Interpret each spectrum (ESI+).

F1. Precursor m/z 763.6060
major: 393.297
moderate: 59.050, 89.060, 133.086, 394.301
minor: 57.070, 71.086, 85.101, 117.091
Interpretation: Likely Di(2-ethylhexyl) adipate, CCCCC(CC)COC(=O)CCCCC(=O)OCC(CC)CCCC (C22H42O4, [2M+Na]+). This ion alone may not settle the call. Retention 9.0 min.
Fragment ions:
- 57.070: C4H9+ (piece *CCCC)
- 59.050: C3H7O+
- 71.086: C5H11+
- 393.297: C22H42NaO4+

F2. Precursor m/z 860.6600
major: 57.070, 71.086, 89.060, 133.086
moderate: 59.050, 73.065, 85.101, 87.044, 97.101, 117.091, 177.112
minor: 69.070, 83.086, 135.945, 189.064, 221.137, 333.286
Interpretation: Low-mass fragments fit 133.086 C6H13O3+, 117.091 C6H13O2+, 97.101 C7H13+, 89.060 C4H9O2+, 87.044 C4H7O2+, 85.101 C6H13+, 73.065 C4H9O+, 71.086 C5H11+, 59.050 C3H7O+, 57.070 C4H9+. Possible markers: 133.086 (polyethylene glycol unit), 89.060 (polyethylene glycol unit). Formula: undetermined. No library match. Retention 9.0 min.

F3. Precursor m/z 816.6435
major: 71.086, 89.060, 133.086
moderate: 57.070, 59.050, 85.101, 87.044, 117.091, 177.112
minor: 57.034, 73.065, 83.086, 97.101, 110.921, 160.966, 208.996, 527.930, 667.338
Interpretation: Likely formula C42H86O13 ([M+NH4]+, ion C42H90NO13+). Class: Organooxygen compounds. Retention 9.0 min.
Structure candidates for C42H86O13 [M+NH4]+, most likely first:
- CCCCCCCCCCCCCCCCCCOCCOCCOCCOCCOCCOCCOCCOCCOCCOCCOCCOCCO (0.30)
- not listed (0.70)
Fragment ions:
- 57.070: C4H9+
- 59.050: C3H7O+
- 71.086: C5H11+
- 85.101: C6H13+
- 87.044: C4H7O2+
- 89.060: C4H9O2+
- 97.101: C7H13+
- 117.091: C6H13O2+
- 133.086: C6H13O3+
- 177.112: C8H17O4+

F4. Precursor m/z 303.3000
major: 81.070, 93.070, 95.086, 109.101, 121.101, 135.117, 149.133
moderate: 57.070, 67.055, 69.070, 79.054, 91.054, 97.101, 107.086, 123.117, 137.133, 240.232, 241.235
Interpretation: Low-mass fragments fit 97.101 C7H13+, 95.086 C7H11+, 93.070 C7H9+, 91.054 C7H7+, 81.070 C6H9+, 79.054 C6H7+, 69.070 C5H9+, 67.055 C5H7+, 57.070 C4H9+. Possible markers: 91.054 (benzyl or tropylium). Candidate ion formulas, none certain: C17H39N2O2+ (97% of fragment height). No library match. Retention 9.0 min.

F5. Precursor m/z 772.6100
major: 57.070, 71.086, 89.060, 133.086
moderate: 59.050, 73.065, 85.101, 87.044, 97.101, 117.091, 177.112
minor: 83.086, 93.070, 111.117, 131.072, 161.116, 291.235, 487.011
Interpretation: Tentatively CCCCCCCCCCCCCCCCCCOCCOCCOCCOCCOCCOCCOCCOCCOCCOCCOCCO or a related isomer (C40H82O12, [M+NH4]+). Class: Organooxygen compounds. Retention 9.0 min.
Structure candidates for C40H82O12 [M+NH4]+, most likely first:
- CCCCCCCCCCCCCCCCCCOCCOCCOCCOCCOCCOCCOCCOCCOCCOCCOCCO (0.35)
- not listed (0.65)
Fragment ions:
- 57.070: C4H9+
- 59.050: C3H7O+
- 71.086: C5H11+
- 73.065: C4H9O+
- 85.101: C6H13+
- 87.044: C4H7O2+
- 89.060: C4H9O2+
- 97.101: C7H13+
- 111.117: C8H15+
- 117.091: C6H13O2+
- 133.086: C6H13O3+
- 177.112: C8H17O4+

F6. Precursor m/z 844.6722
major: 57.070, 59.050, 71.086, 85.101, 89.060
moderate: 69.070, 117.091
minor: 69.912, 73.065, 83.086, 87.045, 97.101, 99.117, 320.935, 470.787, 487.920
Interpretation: Likely formula C44H90O13 ([M+NH4]+, ion C44H94NO13+). Class: Organooxygen compounds. Retention 9.1 min.
Structure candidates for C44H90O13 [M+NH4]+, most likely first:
- CCCCCCCCCCCCOCCOCCOCCOCCOCCOCCOCCOCCOCCOCCOCCOCCOCCCCCCCC (0.05)
- CCCCCCCCCCCCCCOCC(C)OCC(C)OCC(C)OCC(C)OCC(C)OCC(C)OCCOCCOCCOCCOCCOCCO (0.05)
- not listed (0.90)
Fragment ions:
- 57.070: C4H9+
- 59.050: C3H7O+
- 69.070: C5H9+
- 71.086: C5H11+
- 73.065: C4H9O+
- 83.086: C6H11+
- 85.101: C6H13+
- 87.045: C4H7O2+
- 97.101: C7H13+
- 99.117: C7H15+
- 117.091: C6H13O2+

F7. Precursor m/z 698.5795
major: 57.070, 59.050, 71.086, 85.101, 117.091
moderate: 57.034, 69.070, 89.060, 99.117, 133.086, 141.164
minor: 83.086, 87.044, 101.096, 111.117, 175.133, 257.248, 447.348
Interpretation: Tentatively CCCCCCCCCCCCCOCC(C)OCC(C)OCC(C)OCC(C)OCC(C)OCC(C)OCCOCCOCCO or a related isomer (C37H76O10, [M+NH4]+). Retention 9.1 min.
Fragment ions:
- 57.034: C3H5O+
- 57.070: C4H9+
- 59.050: C3H7O+
- 69.070: C5H9+
- 71.086: C5H11+
- 83.086: C6H11+
- 85.101: C6H13+
- 87.044: C4H7O2+
- 99.117: C7H15+
- 101.096: C6H13O+
- 117.091: C6H13O2+
- 141.164: C10H21+
- 175.133: C9H19O3+
- 257.248: C16H33O2+

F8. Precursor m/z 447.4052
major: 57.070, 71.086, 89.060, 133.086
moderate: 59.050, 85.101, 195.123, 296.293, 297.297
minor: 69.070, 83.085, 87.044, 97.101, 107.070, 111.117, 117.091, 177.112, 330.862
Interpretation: Tentatively 2-[2-[2-(2-octadecoxyethoxy)ethoxy]ethoxy]ethanol, CCCCCCCCCCCCCCCCCCOCCOCCOCCOCCO or a related isomer (C26H54O5, [M+H]+). Class: Organooxygen compounds. Retention 9.2 min.
Structure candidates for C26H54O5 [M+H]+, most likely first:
- 2-[2-[2-(2-octadecoxyethoxy)ethoxy]ethoxy]ethanol, CCCCCCCCCCCCCCCCCCOCCOCCOCCOCCO (0.52)
- not listed (0.48)
Fragment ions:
- 57.070: C4H9+
- 59.050: C3H7O+
- 71.086: C5H11+
- 85.101: C6H13+
- 195.123: C8H19O5+

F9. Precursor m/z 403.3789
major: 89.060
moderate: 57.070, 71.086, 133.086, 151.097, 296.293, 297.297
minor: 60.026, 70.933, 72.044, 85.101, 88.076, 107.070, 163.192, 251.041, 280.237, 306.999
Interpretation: Tentatively 2-[2-(2-octadecoxyethoxy)ethoxy]ethanol, CCCCCCCCCCCCCCCCCCOCCOCCOCCO or a related isomer (C24H50O4, [M+H]+). Class: Organooxygen compounds. Retention 9.2 min.
Structure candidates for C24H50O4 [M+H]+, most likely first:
- 2-[2-(2-octadecoxyethoxy)ethoxy]ethanol, CCCCCCCCCCCCCCCCCCOCCOCCOCCO (0.70)
- not listed (0.30)
Fragment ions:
- 57.070: C4H9+
- 71.086: C5H11+
- 85.101: C6H13+
- 107.070: C4H11O3+
- 151.097: C6H15O4+

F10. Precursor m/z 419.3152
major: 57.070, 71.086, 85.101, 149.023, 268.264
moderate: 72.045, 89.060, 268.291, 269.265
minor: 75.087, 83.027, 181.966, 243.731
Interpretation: Ion formula C26H43O4+; adduct and structure open. Retention 9.4 min.
Fragment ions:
- 57.070: C4H9+
- 71.086: C5H11+
- 85.101: C6H13+
- 149.023: C8H5O3+

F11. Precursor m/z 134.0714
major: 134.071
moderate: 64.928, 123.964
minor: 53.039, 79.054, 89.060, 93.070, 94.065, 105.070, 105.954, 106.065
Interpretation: Ion formula C7H8N3+; adduct and structure open. Retention 9.4 min.

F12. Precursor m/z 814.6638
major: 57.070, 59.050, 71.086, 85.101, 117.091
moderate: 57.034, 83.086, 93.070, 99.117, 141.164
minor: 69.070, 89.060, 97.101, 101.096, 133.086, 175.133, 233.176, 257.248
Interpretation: Low-mass fragments fit 141.164 C10H21+, 117.091 C6H13O2+, 101.096 C6H13O+, 99.117 C7H15+, 97.101 C7H13+, 93.070 C7H9+, 89.060 C4H9O2+, 85.101 C6H13+, 83.086 C6H11+, 71.086 C5H11+, 69.070 C5H9+, 59.050 C3H7O+, 57.070 C4H9+, 57.034 C3H5O+. Formula: undetermined. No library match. Retention 9.4 min.

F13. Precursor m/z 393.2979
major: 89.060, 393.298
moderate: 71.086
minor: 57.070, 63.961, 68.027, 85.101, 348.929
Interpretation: Low-mass fragments fit 89.060 C4H9O2+, 85.101 C6H13+, 71.086 C5H11+, 57.070 C4H9+. Possible markers: 89.060 (polyethylene glycol unit). Candidate ion formulas, none certain: C22H42NaO4+ (72% of fragment height). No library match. Retention 9.6 min.

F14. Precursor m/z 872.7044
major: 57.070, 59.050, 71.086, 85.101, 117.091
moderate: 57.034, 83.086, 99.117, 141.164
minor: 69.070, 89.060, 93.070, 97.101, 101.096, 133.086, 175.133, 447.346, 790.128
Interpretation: Low-mass fragments fit 141.164 C10H21+, 117.091 C6H13O2+, 99.117 C7H15+, 85.101 C6H13+, 83.086 C6H11+, 71.086 C5H11+, 69.070 C5H9+, 59.050 C3H7O+, 57.070 C4H9+, 57.034 C3H5O+. Formula: undetermined. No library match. Retention 9.6 min.

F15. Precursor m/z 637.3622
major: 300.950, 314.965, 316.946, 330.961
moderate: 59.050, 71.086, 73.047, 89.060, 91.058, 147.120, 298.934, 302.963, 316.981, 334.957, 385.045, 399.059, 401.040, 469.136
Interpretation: Low-mass fragments fit 89.060 C4H9O2+, 71.086 C5H11+, 59.050 C3H7O+. Possible markers: 89.060 (polyethylene glycol unit). Formula: undetermined. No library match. Retention 9.7 min.

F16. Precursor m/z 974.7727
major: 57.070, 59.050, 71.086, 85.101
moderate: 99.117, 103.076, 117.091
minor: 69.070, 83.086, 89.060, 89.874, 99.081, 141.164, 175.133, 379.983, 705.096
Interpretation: Low-mass fragments fit 141.164 C10H21+, 117.091 C6H13O2+, 103.076 C5H11O2+, 99.117 C7H15+, 99.081 C6H11O+, 89.060 C4H9O2+, 85.101 C6H13+, 83.086 C6H11+, 71.086 C5H11+, 69.070 C5H9+, 59.050 C3H7O+, 57.070 C4H9+. Formula: undetermined. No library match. Retention 9.7 min.

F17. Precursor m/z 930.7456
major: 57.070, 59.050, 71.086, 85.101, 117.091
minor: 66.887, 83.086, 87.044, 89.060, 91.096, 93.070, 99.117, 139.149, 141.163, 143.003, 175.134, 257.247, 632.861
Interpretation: Low-mass fragments fit 141.163 C10H21+, 117.091 C6H13O2+, 99.117 C7H15+, 89.060 C4H9O2+, 85.101 C6H13+, 71.086 C5H11+, 59.050 C3H7O+, 57.070 C4H9+. Formula: undetermined. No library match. Retention 9.7 min.

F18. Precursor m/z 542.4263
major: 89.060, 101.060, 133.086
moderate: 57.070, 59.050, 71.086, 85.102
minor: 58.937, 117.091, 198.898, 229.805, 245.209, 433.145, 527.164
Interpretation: Likely formula C27H56O9 ([M+NH4]+, ion C27H60NO9+). Retention 9.8 min.
Structure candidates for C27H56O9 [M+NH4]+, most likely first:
- CCCCCCCCCCCOCCOCCOCCOCCOCCOCCOCCOCCO (0.45)
- CCCCCCCCCCCCOCOCCOCCOCCOCCOCCOCCOCCO (0.11)
- not listed (0.44)
Fragment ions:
- 57.070: C4H9+
- 59.050: C3H7O+
- 71.086: C5H11+
- 85.102: C6H13+
- 89.060: C4H9O2+
- 101.060: C5H9O2+
- 117.091: C6H13O2+
- 133.086: C6H13O3+

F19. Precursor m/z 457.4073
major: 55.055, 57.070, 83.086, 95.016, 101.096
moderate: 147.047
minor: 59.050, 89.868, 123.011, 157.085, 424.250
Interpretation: Low-mass fragments fit 101.096 C6H13O+, 83.086 C6H11+, 57.070 C4H9+, 55.055 C4H7+. Candidate ion formulas, none certain: C28H57O2S+ (83% of fragment height). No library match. Retention 10.2 min.

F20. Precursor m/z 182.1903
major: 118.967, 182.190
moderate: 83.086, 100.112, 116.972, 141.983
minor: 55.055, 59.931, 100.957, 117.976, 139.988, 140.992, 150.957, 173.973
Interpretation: Ion formula C12H24N+; adduct and structure open. Retention 11.2 min.

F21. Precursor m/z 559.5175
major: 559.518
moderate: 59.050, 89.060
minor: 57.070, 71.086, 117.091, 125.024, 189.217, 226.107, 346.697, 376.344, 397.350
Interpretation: Tentatively N-[2-(hexadecanoylamino)ethyl]hexadecanamide, CCCCCCCCCCCCCCCC(=O)NCCNC(=O)CCCCCCCCCCCCCCC or a related isomer (C34H68N2O2, [M+Na]+). This ion alone may not settle the call. Retention 11.2 min.
Fragment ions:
- 57.070: C4H9+
- 59.050: C3H7O+
- 71.086: C5H11+
- 117.091: C6H13O2+
- 559.518: C34H68N2NaO2+ (precursor)

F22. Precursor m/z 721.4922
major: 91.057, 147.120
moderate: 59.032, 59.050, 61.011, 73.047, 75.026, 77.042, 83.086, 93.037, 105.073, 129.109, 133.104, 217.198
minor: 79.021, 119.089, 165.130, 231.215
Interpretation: Low-mass fragments fit 83.086 C6H11+, 59.050 C3H7O+. Formula: undetermined. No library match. Retention 11.3 min.

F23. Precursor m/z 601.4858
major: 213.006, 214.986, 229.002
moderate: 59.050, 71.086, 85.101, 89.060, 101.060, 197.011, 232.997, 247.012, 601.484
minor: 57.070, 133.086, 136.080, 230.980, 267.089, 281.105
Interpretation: Low-mass fragments fit 133.086 C6H13O3+, 101.060 C5H9O2+, 89.060 C4H9O2+, 85.101 C6H13+, 71.086 C5H11+, 59.050 C3H7O+, 57.070 C4H9+. Possible markers: 89.060 (polyethylene glycol unit). Formula: undetermined. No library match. Retention 11.4 min.

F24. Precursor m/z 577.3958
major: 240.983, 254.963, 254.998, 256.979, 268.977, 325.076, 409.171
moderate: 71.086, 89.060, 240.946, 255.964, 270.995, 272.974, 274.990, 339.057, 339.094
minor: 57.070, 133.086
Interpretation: Low-mass fragments fit 133.086 C6H13O3+, 89.060 C4H9O2+, 71.086 C5H11+, 57.070 C4H9+. Formula: undetermined. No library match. Retention 11.4 min.

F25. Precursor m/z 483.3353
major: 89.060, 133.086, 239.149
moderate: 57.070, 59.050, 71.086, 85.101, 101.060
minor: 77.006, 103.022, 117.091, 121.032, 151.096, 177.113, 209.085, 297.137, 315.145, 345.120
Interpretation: Tentative composition C24H51O7S+. Retention 11.7 min.
Fragment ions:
- 57.070: C4H9+
- 59.050: C3H7O+
- 71.086: C5H11+
- 77.006: C2H5OS+
- 85.101: C6H13+
- 101.060: C5H9O2+
- 117.091: C6H13O2+
- 121.032: C4H9O2S+
- 209.085: C8H17O4S+
- 239.149: C10H23O6+
- 297.137: C12H25O6S+

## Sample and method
Mass spectrometer: Q Exactive
Sample: method: C18 reverse phase, positive mode, Q Exactive; material: standard mix; run type: standard
Data set: CMI - SEED - Cecum Metabolomics
Tags: rat, cecum, SEED, CMI
